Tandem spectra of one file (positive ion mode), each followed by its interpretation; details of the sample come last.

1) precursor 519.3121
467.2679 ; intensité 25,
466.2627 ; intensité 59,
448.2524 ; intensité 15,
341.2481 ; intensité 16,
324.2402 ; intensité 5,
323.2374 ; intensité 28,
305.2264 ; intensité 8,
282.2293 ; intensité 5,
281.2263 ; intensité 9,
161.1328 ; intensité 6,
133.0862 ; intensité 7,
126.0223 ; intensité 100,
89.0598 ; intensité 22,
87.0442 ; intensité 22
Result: C25H47N2O7S+; most likely C25H43NO7S as [M+NH4]+. No structure assigned. RT = 167 s.
Candidates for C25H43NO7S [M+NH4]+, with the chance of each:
CC(CC(=O)NCCS(=O)(=O)O)C1CCC2C3C(O)C(O)C4CC(O)CCC4(C)C3CCC12C (in silico), p=0.15
CC(CC(=O)NCCS(=O)(=O)O)C1CCC2C3C(O)CC4CC(O)CCC4(C)C3CC(O)C12C, p=0.05
something else, p=0.80
Peaks:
87.0442 = C4H7O2+
126.0223 = C2H8NO3S+
161.1328 = C12H17+
281.2263 = C21H29+
341.2481 = C23H33O2+
448.2524 = C25H38NO4S+ loss of H9NO3
466.2627 = C25H40NO5S+ loss of 2 H2O + NH3

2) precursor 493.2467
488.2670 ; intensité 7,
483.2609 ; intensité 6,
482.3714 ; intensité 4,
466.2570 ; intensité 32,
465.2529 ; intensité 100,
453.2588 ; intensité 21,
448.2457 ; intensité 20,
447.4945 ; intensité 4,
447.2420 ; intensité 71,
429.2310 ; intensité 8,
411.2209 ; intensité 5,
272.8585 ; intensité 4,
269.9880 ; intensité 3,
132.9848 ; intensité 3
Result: Precursor loses CO to 465.2529, CH2O2 to 447.2420. RT = 255 s

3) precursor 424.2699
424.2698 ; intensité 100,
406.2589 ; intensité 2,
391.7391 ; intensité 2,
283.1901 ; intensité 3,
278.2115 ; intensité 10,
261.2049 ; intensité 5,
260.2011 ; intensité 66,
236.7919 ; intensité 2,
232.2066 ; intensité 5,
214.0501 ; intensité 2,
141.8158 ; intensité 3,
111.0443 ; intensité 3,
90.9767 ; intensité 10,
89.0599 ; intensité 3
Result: Tentative composition C23H38NO6+. RT = 180 s.
Peaks:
111.0443 = C6H7O2+
232.2066 = C16H26N+
260.2011 = C17H26NO+
278.2115 = C17H28NO2+
283.1901 = C16H27O4+
424.2698 = precursor

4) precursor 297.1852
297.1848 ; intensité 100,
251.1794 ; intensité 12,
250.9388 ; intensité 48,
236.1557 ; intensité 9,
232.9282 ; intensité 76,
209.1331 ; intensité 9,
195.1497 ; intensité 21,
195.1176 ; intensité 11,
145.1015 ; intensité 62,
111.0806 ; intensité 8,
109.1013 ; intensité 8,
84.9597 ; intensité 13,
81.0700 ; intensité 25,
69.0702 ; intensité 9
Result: Composition C20H25O2+; not identified further. A better scan would help confirm this. RT = 225 s

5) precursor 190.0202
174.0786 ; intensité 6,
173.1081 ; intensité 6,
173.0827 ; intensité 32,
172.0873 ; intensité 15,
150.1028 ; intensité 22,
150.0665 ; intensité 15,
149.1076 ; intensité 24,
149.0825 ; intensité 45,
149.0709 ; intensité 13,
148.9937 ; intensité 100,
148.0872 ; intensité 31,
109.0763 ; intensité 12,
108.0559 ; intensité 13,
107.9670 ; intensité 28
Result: No confident match or formula. RT = 457 s

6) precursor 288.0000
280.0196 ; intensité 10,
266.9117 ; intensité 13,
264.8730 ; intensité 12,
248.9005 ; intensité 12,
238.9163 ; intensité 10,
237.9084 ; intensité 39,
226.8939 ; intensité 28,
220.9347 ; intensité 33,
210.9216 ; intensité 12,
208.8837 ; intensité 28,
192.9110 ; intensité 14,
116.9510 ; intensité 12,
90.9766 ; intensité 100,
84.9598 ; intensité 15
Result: Reads as inorganic or metal-containing ion. RT = 510 s

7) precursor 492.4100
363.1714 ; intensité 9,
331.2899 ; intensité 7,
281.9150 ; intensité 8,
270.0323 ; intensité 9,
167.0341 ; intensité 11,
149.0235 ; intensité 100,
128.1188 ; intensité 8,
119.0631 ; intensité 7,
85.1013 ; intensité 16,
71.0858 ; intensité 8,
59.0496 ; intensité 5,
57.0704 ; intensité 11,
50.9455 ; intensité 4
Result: Low-mass fragments fit 128.1188 C6H14N3+, 85.1013 C6H13+, 71.0858 C5H11+, 59.0496 C3H7O+, 57.0704 C4H9+. RT = 386 s

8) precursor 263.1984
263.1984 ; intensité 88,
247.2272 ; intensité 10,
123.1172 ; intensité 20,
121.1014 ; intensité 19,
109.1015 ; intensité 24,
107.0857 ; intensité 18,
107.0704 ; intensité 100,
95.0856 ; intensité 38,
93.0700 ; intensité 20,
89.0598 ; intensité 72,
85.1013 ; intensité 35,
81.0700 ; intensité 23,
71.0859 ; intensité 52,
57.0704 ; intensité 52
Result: Low-mass fragments fit 123.1172 C9H15+, 109.1015 C8H13+, 107.0704 C4H11O3+, 95.0856 C7H11+, 89.0598 C4H9O2+, 85.1013 C6H13+, 81.0700 C6H9+, 71.0859 C5H11+, 57.0704 C4H9+. RT = 311 s

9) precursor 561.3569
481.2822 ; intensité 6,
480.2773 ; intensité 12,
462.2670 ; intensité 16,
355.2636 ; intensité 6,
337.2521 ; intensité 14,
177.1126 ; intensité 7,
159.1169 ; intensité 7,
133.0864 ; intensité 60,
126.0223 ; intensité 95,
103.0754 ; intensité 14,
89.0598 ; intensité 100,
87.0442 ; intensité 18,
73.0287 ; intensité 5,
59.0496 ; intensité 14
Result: Low-mass fragments fit 159.1169 C12H15+, 133.0864 C6H13O3+, 103.0754 C5H11O2+, 89.0598 C4H9O2+, 87.0442 C4H7O2+, 73.0287 C3H5O2+, 59.0496 C3H7O+. RT = 189 s

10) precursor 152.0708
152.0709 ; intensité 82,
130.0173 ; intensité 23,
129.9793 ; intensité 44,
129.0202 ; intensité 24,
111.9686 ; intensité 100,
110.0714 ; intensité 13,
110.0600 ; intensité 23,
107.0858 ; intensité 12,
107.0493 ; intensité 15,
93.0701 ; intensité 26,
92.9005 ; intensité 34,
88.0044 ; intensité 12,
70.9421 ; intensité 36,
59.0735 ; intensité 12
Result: Composition C8H10NO2+; not identified further. RT = 503 s

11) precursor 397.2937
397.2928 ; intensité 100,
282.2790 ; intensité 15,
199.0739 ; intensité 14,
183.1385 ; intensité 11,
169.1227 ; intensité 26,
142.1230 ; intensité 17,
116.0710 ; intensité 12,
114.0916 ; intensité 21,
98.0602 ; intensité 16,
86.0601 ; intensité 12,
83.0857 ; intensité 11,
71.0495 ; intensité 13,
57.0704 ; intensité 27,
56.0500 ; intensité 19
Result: Low-mass fragments fit 169.1227 C10H17O2+, 142.1230 C8H16NO+, 116.0710 C5H10NO2+, 114.0916 C6H12NO+, 98.0602 C5H8NO+, 86.0601 C4H8NO+, 83.0857 C6H11+, 71.0495 C4H7O+, 57.0704 C4H9+, 56.0500 C3H6N+. RT = 346 s

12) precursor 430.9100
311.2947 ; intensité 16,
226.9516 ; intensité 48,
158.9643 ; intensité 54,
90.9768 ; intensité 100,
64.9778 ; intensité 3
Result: Reads as inorganic or metal-containing ion. RT = 445 s

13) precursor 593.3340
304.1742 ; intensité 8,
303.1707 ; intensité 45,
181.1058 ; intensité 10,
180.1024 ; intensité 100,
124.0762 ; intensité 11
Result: Tentatively Urobilinogen, CCC1=C(C)C(Cc2[nH]c(Cc3[nH]c(CC4NC(=O)C(C)=C4CC)c(C)c3CCC(=O)O)c(CCC(=O)O)c2C)NC1=O (C33H44N4O6, [M+H]+). RT = 268 s.
Candidates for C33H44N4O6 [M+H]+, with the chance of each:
Urobilinogen, CCC1=C(C)C(Cc2[nH]c(Cc3[nH]c(CC4NC(=O)C(C)=C4CC)c(C)c3CCC(=O)O)c(CCC(=O)O)c2C)NC1=O, p=0.65
CCC1=C(C)C(Cc2[nH]c(Cc3[nH]c(CC4NC(=O)C(CC)=C4C)c(C)c3CCC(=O)O)c(CCC(=O)O)c2C)NC1=O, p=0.06
something else, p=0.29
Peaks:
124.0762 = C7H10NO+
180.1024 = C10H14NO2+
303.1707 = C17H23N2O3+

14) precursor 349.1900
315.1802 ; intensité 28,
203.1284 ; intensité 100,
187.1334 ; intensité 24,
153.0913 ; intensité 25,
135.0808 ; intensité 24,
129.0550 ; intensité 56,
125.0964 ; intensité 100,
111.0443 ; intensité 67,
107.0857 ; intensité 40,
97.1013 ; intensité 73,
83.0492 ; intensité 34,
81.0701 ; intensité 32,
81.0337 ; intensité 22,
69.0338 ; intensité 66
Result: Low-mass fragments fit 135.0808 C9H11O+, 129.0550 C6H9O3+, 125.0964 C8H13O+, 111.0443 C6H7O2+, 107.0857 C8H11+, 97.1013 C7H13+, 83.0492 C5H7O+, 81.0701 C6H9+, 81.0337 C5H5O+, 69.0338 C4H5O+. RT = 190 s

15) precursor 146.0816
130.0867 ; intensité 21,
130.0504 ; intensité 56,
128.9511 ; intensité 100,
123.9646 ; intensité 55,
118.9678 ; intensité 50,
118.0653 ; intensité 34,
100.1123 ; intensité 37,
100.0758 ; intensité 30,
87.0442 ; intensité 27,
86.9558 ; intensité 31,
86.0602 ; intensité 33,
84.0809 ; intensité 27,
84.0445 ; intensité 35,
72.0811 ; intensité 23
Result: C6H12NO3+; most likely C6H11NO3 as [M+H]+. No structure assigned. RT = 499 s

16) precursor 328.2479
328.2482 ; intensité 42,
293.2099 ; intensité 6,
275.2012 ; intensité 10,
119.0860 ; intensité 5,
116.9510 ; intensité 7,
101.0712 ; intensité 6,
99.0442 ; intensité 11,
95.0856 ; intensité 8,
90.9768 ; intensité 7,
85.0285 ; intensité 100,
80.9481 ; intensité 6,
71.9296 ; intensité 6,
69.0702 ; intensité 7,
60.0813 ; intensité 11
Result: C18H34NO4+; most likely C18H33NO4 as [M+H]+. No structure assigned. RT = 243 s.
Peaks:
60.0813 = C3H10N+
69.0702 = C5H9+
85.0285 = C4H5O2+
95.0856 = C7H11+
99.0442 = C5H7O2+
119.0860 = C9H11+
275.2012 = C18H27O2+ loss of 2 H2O + NH3
328.2482 = precursor

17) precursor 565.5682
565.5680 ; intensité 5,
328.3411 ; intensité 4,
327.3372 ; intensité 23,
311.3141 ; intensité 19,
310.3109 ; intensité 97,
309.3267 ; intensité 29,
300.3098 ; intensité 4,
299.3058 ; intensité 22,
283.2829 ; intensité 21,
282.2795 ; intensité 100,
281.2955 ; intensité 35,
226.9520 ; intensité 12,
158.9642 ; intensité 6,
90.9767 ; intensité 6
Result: Likely N-[2-(hexadecanoylamino)ethyl]octadecanamide, CCCCCCCCCCCCCCCCCC(=O)NCCNC(=O)CCCCCCCCCCCCCCC or a close isomer (C36H72N2O2, [M+H]+). Likely class: Fatty Acyls. RT = 460 s.
Candidates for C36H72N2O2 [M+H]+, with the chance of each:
N-[2-(hexadecanoylamino)ethyl]octadecanamide, CCCCCCCCCCCCCCCCCC(=O)NCCNC(=O)CCCCCCCCCCCCCCC, p=0.73
something else, p=0.27
Peaks:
281.2955 = C18H37N2+
282.2795 = C18H36NO+
299.3058 = C18H39N2O+
309.3267 = C20H41N2+
310.3109 = C20H40NO+
327.3372 = C20H43N2O+
565.5680 = precursor

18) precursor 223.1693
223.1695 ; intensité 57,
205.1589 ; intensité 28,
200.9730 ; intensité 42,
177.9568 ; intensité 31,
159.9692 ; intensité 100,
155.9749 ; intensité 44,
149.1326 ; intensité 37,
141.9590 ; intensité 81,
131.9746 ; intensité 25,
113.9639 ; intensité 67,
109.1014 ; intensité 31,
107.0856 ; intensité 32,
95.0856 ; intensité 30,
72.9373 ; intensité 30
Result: Tentative composition C14H23O2+. Some main peaks are unassigned, so the spectrum may be mixed. RT = 192 s

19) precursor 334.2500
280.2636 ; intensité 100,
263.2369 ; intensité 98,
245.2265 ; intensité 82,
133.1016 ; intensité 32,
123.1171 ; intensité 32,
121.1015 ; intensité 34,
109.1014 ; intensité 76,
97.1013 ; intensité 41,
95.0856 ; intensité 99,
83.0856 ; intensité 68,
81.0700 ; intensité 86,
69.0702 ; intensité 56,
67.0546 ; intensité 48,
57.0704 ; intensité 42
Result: Low-mass fragments fit 133.1016 C10H13+, 123.1171 C9H15+, 121.1015 C9H13+, 109.1014 C8H13+, 97.1013 C7H13+, 95.0856 C7H11+, 83.0856 C6H11+, 81.0700 C6H9+, 69.0702 C5H9+, 67.0546 C5H7+, 57.0704 C4H9+. RT = 315 s

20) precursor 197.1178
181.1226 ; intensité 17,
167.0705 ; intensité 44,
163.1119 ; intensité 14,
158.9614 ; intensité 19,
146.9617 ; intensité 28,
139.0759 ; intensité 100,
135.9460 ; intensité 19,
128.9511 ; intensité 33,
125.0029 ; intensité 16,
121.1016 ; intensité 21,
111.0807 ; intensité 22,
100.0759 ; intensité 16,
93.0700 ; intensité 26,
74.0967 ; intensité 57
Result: Tentative composition C11H17O3+. RT = 184 s.
Peaks:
93.0700 = C7H9+
111.0807 = C7H11O+ loss of C4H6O2
121.1016 = C9H13+ loss of C2H4O3
139.0759 = C8H11O2+ loss of C3H6O
167.0705 = C9H11O3+ loss of C2H6

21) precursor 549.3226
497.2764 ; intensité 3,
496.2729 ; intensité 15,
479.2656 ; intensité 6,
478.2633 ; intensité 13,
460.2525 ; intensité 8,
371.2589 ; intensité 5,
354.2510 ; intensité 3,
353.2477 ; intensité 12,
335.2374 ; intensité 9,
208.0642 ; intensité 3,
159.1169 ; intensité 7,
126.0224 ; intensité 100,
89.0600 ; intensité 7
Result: Low-mass fragments fit 159.1169 C12H15+, 89.0600 C4H9O2+. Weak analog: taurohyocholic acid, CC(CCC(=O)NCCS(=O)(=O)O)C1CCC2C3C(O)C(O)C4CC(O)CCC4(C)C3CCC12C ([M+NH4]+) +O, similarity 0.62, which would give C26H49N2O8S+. RT = 176 s

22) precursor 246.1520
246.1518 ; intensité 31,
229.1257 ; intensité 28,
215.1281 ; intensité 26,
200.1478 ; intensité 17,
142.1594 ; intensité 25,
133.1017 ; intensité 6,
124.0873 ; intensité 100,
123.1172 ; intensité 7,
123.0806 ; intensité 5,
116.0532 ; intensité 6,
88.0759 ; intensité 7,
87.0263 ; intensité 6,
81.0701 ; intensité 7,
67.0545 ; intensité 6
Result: Composition C12H24NO2S+; not identified further. RT = 232 s

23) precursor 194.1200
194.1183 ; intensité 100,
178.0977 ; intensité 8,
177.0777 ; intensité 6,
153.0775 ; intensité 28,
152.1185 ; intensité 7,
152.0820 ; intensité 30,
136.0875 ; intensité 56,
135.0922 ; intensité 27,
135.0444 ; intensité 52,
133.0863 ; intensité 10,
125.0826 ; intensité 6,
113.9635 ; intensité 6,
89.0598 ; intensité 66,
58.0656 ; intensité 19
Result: Low-mass fragments fit 89.0598 C4H9O2+, 58.0656 C3H8N+. RT = 385 s

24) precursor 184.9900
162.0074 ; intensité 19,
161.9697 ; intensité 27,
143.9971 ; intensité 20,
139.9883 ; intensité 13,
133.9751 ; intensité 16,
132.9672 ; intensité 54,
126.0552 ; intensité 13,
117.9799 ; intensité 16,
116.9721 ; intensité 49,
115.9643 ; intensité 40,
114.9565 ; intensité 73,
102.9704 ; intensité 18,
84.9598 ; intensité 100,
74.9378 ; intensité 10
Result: Reads as inorganic or metal-containing ion. RT = 273 s

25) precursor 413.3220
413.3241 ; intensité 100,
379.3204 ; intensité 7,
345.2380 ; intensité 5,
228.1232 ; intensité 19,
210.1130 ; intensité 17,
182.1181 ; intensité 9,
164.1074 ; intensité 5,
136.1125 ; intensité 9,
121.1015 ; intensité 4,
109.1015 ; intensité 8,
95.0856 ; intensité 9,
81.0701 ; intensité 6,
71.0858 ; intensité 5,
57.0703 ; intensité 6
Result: Low-mass fragments fit 164.1074 C10H14NO+, 136.1125 C9H14N+, 121.1015 C9H13+, 109.1015 C8H13+, 95.0856 C7H11+, 81.0701 C6H9+, 71.0858 C5H11+, 57.0703 C4H9+. RT = 340 s

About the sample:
Organism or sample type: Mus musculus
MS platform: Q Exactive
Run details: material: blood plasma; time: 10 weeks
Project: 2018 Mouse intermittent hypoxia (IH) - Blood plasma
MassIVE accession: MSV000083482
